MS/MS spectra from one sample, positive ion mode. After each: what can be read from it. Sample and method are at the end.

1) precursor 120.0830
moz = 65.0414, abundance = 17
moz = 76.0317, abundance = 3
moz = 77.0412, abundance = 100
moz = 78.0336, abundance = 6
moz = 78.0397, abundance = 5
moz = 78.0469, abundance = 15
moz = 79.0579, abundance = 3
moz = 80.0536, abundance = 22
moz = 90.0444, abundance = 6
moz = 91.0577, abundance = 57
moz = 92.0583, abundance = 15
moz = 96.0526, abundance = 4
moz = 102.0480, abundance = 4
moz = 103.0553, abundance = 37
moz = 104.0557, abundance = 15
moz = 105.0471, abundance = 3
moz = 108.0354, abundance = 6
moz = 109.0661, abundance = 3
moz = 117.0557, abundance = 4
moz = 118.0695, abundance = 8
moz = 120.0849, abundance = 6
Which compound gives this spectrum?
Precursor loses NH3 to 103.0553. Low-mass fragments fit 103.0553 C8H7+. No confident formula. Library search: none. Eluted at 69 s.

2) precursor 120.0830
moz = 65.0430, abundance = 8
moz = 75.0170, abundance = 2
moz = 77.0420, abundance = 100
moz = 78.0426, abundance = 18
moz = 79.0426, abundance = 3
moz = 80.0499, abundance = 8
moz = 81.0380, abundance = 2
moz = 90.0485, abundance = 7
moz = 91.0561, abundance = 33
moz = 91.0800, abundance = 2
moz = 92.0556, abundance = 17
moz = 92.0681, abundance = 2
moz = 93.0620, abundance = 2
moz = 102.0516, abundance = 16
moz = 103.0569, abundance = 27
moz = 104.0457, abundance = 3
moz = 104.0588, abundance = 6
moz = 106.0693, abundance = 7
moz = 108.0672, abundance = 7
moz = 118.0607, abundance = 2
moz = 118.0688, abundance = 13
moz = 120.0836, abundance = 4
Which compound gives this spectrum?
Precursor loses NH3 to 103.0569. Low-mass fragments fit 80.0499 C5H6N+. No confident formula. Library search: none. Eluted at 68 s.

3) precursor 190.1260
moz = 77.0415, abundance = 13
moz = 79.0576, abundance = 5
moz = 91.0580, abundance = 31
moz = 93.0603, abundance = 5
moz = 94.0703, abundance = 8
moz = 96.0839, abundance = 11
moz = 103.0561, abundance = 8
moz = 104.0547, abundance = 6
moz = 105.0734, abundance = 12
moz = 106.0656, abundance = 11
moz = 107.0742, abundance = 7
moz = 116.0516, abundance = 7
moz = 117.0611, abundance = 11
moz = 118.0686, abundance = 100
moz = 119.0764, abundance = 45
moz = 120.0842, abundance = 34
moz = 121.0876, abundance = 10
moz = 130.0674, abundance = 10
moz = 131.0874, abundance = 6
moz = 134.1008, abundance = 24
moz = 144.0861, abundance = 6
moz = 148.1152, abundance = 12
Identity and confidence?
Precursor loses C2H2O to 148.1152. No confident formula. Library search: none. Eluted at 67 s.

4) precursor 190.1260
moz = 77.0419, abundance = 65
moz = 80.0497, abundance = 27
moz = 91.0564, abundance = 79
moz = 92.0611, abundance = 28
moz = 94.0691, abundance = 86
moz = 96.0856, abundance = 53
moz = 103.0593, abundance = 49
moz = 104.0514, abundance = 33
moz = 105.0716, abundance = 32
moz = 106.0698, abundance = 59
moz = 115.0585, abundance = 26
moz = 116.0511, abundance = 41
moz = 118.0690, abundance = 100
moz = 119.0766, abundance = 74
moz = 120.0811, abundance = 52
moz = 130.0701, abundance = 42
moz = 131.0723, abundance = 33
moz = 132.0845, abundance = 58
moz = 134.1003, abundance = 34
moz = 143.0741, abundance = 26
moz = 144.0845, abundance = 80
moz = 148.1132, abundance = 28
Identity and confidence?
Precursor loses C2H6O to 144.0845. No confident formula. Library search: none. Eluted at 70 s.

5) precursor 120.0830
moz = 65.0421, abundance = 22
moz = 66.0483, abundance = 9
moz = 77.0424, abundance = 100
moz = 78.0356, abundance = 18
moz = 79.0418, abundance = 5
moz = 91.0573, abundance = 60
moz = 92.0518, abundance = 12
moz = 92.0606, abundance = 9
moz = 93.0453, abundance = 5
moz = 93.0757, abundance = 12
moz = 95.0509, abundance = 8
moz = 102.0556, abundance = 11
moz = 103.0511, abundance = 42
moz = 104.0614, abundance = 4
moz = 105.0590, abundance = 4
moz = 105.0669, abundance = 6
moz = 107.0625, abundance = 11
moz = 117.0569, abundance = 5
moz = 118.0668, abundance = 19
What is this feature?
Precursor loses C2H4 to 92.0518, C3H6 to 78.0356. No confident formula. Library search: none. Eluted at 70 s.

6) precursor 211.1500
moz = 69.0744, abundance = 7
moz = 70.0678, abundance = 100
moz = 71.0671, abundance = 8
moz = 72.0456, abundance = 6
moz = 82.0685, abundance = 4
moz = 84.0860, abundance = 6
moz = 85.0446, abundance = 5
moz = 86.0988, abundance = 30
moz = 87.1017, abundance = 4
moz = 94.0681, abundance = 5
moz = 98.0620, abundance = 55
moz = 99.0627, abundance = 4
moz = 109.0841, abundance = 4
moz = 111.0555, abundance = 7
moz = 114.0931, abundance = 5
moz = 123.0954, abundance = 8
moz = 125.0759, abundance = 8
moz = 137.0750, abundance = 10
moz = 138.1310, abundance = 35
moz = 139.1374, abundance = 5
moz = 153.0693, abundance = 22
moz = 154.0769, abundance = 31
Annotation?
No confident formula. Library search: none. Eluted at 68 s.

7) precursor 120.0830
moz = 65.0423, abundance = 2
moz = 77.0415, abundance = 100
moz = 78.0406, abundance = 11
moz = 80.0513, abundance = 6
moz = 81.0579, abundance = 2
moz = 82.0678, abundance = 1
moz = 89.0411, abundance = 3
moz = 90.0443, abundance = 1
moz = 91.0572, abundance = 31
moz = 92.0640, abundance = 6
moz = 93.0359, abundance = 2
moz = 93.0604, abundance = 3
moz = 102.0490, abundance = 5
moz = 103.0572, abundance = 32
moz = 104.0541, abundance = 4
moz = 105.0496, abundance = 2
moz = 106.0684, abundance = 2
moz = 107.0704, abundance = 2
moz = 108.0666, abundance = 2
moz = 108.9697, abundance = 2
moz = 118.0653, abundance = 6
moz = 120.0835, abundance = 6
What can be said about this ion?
Precursor loses NH3 to 103.0572. No confident formula. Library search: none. Eluted at 68 s.

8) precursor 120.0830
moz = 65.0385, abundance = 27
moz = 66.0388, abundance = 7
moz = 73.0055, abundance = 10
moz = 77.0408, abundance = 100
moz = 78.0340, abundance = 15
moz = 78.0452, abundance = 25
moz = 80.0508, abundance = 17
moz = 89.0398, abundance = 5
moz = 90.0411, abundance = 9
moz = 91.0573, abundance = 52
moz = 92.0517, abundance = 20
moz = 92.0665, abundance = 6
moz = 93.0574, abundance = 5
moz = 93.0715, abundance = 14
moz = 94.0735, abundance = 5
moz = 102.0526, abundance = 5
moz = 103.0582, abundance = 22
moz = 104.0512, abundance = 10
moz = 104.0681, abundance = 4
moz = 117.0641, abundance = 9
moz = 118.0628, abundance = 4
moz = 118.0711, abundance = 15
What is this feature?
Precursor loses HCN to 93.0715, C2H4 to 92.0517. Low-mass fragments fit 89.0398 C7H5+. No confident formula. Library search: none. Eluted at 70 s.

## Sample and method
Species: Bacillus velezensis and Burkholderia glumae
MS platform: Xevo G2 Q-Tof
Preparation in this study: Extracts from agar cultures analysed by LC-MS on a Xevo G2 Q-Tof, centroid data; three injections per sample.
Run details: setting: co-culture zone, B. velezensis side; treatment: co-culture with B. glumae
Study: Cocultivos B. velezensis contra patogenos B. glumae, G. graminis y R. solani
Tags: coculture
